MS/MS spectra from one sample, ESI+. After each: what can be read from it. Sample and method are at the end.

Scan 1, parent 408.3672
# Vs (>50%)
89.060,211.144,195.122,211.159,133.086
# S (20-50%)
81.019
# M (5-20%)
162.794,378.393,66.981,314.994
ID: Best ion formula, uncertain: C22H50NO5+. The call may need more than this one scan. RT = 1094 s Energy setting: 30.

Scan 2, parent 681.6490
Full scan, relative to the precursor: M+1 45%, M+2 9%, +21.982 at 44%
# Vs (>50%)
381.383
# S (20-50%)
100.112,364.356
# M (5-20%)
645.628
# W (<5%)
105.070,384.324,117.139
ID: The ion is C42H85N2O4+. RT = 1094 s Energy setting: 30.

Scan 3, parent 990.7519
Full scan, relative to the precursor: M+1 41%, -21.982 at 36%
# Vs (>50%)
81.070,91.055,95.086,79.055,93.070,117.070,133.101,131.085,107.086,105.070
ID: Best ion formula, uncertain: C65H100NO6+. RT = 1094 s Energy setting: 30.
Assigned peaks: 133.101 C10H13+ | 131.085 C10H11+ | 117.070 C9H9+ | 107.086 C8H11+ | 105.070 C8H9+ | 95.086 C7H11+ | 93.070 C7H9+ | 91.055 C7H7+ | 81.070 C6H9+ | 79.055 C6H7+

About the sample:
Instrument: Thermo Q Exactive HF-X Orbitrap
Run details: method: reversed phase C30, polarity switching; run type: pooled QC; sec fraction: QC Pool; sample source: Plasma VLDL Fraction; material: Blood (plasma); chromatography: Reversed phase; Thermo Accucore C30 (150 x 2.1 mm, 2.6 µm)
Title: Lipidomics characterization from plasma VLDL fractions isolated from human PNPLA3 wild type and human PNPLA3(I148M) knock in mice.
